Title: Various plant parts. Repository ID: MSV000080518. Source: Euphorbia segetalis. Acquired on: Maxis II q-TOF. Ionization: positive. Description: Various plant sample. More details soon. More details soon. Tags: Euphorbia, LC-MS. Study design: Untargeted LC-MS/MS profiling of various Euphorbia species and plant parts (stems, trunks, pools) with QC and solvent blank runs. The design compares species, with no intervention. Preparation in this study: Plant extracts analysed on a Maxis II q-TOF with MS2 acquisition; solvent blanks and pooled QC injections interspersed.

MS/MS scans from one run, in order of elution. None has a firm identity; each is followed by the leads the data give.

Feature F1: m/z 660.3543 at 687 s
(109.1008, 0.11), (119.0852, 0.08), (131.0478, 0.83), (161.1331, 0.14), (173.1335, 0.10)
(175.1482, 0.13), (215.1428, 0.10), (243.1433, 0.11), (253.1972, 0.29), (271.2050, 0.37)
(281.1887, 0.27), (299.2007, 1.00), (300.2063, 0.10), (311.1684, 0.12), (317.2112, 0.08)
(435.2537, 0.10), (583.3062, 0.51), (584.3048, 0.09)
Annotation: Small ions: 119.0852 C9H11+, 109.1008 C8H13+.

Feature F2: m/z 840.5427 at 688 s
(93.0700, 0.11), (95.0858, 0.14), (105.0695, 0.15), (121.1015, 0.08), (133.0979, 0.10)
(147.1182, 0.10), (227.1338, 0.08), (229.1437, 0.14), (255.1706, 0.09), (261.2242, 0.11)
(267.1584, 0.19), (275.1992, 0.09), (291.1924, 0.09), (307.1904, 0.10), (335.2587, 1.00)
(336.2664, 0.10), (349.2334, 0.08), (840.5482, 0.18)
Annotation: Small ions: 105.0695 C8H9+, 95.0858 C7H11+, 93.0700 C7H9+.

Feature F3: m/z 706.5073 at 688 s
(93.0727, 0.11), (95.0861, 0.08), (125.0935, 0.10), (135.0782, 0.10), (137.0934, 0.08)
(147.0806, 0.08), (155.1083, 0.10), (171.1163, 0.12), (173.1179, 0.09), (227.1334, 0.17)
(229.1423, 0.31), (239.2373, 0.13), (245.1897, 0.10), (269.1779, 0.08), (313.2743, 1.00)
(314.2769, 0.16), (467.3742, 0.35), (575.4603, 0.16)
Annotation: Small ions: 171.1163 C13H15+.

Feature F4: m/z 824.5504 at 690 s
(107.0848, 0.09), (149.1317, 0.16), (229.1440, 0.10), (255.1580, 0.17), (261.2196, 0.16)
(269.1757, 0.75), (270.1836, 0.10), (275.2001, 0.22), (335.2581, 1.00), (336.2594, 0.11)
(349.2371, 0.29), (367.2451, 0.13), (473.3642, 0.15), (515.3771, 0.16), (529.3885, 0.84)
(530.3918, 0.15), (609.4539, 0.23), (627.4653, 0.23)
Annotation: Small ions: 149.1317 C11H17+, 107.0848 C8H11+.

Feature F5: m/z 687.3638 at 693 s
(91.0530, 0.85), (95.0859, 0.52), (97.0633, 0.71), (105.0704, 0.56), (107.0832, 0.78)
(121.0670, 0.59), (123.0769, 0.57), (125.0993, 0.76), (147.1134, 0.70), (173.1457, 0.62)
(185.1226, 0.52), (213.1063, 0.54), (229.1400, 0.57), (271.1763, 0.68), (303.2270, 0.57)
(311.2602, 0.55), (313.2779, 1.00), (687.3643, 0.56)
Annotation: Composition C40H51N2O8+; not identified further. Another ion of the same compound would help confirm this.

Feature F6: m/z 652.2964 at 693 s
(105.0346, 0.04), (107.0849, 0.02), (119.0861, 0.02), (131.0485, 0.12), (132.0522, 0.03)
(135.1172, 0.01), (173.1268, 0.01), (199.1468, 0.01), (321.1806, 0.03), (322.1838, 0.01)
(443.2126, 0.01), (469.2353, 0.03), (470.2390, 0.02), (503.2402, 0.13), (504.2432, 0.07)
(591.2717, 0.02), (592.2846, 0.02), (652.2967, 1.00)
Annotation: Small ions: 135.1172 C10H15+, 107.0849 C8H11+.

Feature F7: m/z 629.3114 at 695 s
(103.0551, 0.11), (105.0319, 0.08), (119.0848, 0.10) (C9H11+), (131.0492, 1.00) (C9H7O+), (133.0999, 0.15)
(161.1313, 0.10) (C12H17+), (173.0981, 0.14), (173.1292, 0.09), (175.1089, 0.09), (175.1473, 0.10) (C13H19+)
(203.1109, 0.12), (225.1629, 0.07) (C17H21+), (253.1947, 0.15) (C19H25+), (271.2056, 0.28) (C19H27O+), (281.1910, 0.28)
(299.2016, 0.51), (317.2047, 0.08), (569.2808, 0.13)
Annotation: Ion formula probably C38H45O8+.

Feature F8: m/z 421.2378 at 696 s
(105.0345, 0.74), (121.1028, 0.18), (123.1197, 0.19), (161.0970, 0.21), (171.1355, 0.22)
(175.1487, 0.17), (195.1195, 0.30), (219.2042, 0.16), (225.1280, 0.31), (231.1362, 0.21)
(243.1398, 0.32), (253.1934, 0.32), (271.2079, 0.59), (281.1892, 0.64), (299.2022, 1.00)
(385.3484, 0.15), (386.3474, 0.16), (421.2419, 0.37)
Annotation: Ion formula probably C27H33O4+.
